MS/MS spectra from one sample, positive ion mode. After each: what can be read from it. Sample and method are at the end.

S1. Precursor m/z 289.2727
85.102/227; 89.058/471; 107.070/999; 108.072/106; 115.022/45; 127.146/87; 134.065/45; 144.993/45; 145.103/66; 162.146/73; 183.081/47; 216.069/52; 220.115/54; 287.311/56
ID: Small ions: 107.070 C4H11O3+, 85.102 C6H13+. No confident formula. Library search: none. RT = 6.8 min

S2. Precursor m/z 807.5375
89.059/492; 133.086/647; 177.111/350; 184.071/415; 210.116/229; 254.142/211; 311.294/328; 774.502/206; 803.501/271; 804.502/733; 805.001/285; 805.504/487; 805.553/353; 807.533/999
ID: Small ions: 133.086 C6H13O3+, 89.059 C4H9O2+. Possible markers: 133.086 (polyethylene glycol unit), 89.059 (polyethylene glycol unit). No confident formula. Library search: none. RT = 7.9 min

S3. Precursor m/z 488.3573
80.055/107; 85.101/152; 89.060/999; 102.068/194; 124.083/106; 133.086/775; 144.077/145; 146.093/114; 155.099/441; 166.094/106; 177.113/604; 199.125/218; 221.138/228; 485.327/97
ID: Small ions: 133.086 C6H13O3+, 89.060 C4H9O2+, 85.101 C6H13+. Possible markers: 133.086 (polyethylene glycol unit), 89.060 (polyethylene glycol unit). Tentative formulas, best first: C26H50NO7+ 0.31. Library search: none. RT = 8.1 min

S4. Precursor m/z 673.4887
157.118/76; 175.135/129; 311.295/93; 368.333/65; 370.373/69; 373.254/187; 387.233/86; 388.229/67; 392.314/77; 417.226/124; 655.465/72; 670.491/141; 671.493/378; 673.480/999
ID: No confident formula. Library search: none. RT = 8.5 min

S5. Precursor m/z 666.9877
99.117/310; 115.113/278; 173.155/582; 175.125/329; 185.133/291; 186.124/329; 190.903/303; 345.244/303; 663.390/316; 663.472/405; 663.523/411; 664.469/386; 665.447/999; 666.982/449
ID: Small ions: 99.117 C7H15+. No confident formula. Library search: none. RT = 8.8 min

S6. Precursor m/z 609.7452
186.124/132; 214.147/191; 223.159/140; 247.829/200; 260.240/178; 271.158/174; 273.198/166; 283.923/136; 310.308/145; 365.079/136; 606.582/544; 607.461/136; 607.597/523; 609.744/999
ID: No confident formula. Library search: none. RT = 9.0 min

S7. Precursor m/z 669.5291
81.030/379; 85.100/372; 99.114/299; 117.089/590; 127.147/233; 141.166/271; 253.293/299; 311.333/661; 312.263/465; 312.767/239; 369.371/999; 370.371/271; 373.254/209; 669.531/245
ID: Ion formula probably C39H73O8+. Some main peaks are unassigned, so the spectrum may be mixed. RT = 9.3 min

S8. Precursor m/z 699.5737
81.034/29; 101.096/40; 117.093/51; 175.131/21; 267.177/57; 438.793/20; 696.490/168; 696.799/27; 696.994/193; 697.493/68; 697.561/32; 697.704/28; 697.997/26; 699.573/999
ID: Small ions: 101.096 C6H13O+, 81.034 C5H5O+. No confident formula. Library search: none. RT = 10.1 min
